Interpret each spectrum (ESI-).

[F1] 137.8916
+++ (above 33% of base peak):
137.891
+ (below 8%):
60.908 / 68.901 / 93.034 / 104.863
Likely inorganic or metal-containing ion. (p = 0.65). RT 7.1 min. Collision energy 30.

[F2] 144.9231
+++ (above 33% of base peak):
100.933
Likely inorganic or metal-containing ion. A better scan would help confirm this. (p = 0.78). RT 7.2 min. Collision energy 30.

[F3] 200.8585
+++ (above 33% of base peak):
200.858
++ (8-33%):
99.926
Likely inorganic or metal-containing ion. A better scan would help confirm this. (p = 0.72). RT 7.2 min. Collision energy 30.

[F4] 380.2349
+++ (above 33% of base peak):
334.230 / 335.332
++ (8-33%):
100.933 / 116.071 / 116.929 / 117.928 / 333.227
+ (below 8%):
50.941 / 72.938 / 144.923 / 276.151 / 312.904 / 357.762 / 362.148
Losses from the precursor: CH2O2 to 334.230. No confident formula. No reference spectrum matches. RT 7.2 min. Collision energy 30.

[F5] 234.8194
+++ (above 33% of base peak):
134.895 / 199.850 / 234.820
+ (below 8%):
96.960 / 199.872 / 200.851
Likely inorganic or metal-containing ion. (p = 0.80). RT 7.1 min. Collision energy 30.

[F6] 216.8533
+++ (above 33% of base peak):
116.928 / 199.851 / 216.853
Likely inorganic or metal-containing ion. (p = 0.80). RT 7.2 min. Collision energy 30.

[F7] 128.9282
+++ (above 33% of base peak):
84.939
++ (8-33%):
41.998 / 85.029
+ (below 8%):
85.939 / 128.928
Likely inorganic or metal-containing ion. (p = 0.80). RT 7.2 min. Collision energy 30.

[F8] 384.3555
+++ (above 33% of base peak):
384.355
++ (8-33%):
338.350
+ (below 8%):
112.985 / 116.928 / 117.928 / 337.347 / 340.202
Ion formula C24H47O3-; adduct and structure open. The selected precursor is its M+1 isotope peak. RT 7.2 min. Collision energy 30.

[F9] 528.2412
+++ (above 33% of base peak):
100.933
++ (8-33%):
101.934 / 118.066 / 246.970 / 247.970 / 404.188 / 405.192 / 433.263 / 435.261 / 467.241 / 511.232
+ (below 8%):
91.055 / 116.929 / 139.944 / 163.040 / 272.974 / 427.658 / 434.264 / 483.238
No confident formula. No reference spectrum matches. RT 7.2 min. Collision energy 30.

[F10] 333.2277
+++ (above 33% of base peak):
275.150 [C13H23O6-] / 333.228 [C17H33O6- (precursor)]
Ion formula C17H33O6-; adduct and structure open. A better scan would help confirm this. (p = 0.90). RT 7.1 min. Collision energy 30.

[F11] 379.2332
+++ (above 33% of base peak):
333.228 [C17H33O6-]
++ (8-33%):
99.926 / 116.928 / 275.150 [C13H23O6-]
+ (below 8%):
100.934 / 333.315
Tentative composition C18H35O8-. This ion alone may not settle the call. (p = 0.74). RT 7.2 min. Collision energy 30.

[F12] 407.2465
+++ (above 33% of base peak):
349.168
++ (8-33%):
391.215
Candidate ion formulas, none certain: C20H39O6S- (84% of fragment height). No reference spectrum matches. RT 7.1 min. Collision energy 30.

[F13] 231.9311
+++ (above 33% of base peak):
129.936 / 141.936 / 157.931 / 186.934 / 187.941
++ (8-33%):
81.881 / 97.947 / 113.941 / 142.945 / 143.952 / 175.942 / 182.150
Likely inorganic or metal-containing ion. (p = 0.80). RT 7.2 min. Collision energy 30.

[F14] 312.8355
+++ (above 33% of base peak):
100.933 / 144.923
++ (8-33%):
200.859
Likely inorganic or metal-containing ion. (p = 0.80). RT 7.2 min. Collision energy 30.

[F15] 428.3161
+++ (above 33% of base peak):
164.071 [C9H10NO2-] / 428.316 [C27H42NO3- (precursor)]
++ (8-33%):
91.055 [C7H7-] / 147.045 [C9H7O2-] / 280.265 [C18H34NO-]
+ (below 8%):
100.933 / 292.265 / 384.327 [C26H42NO-]
Tentatively the lipid FA 18:1 amide of phenylalanine (C27H43NO3, [M-H]-). (p = 0.64). RT 7.1 min. Collision energy 30.

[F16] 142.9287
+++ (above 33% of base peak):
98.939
Likely inorganic or metal-containing ion. A better scan would help confirm this. (p = 0.76). RT 7.2 min. Collision energy 30.

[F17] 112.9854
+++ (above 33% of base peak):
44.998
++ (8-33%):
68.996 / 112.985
Tentative composition C2F3O2-. Much of the strong signal is not assigned to this ion. RT 7.1 min. Collision energy 30.

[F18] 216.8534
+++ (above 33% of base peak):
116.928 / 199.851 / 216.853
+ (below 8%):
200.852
Likely inorganic or metal-containing ion. (p = 0.80). RT 7.1 min. Collision energy 30.

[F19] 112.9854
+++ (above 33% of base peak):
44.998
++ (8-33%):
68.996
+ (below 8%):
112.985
Tentative composition C2F3O2-. Much of the strong signal is not assigned to this ion. RT 7.2 min. Collision energy 30.

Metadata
Organism: Mus musculus
Instrument: Thermo Orbitrap Exploris 120
Sample: extract: 80% methanol-water; strain: C57BL/6J; material: ileal contents; treatment: saline control (gavage); dose: 0 mg/kg; time: 8 weeks
Study: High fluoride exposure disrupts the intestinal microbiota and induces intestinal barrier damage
